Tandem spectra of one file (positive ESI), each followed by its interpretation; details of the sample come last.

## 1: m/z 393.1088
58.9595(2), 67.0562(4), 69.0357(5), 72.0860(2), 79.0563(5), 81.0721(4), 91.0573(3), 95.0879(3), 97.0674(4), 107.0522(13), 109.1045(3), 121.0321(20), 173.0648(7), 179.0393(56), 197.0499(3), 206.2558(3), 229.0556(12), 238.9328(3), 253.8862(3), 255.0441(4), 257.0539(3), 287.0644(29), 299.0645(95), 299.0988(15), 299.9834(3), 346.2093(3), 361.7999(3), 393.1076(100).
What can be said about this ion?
Likely siloxane background ion. (p = 0.95). Elutes at 5.8 min.

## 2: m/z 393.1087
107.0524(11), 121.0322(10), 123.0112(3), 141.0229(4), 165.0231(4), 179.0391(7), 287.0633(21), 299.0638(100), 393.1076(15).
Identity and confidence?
Likely siloxane background ion. (p = 0.95). Elutes at 6.1 min.

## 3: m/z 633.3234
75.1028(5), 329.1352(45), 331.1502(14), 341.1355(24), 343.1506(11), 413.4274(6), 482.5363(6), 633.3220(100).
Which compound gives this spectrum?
Formula candidates: C32H50NaO11+ (73% of fragment height). Elutes at 6.2 min.

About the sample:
Organism: Mus musculus
Instrument: Q Exactive
Study: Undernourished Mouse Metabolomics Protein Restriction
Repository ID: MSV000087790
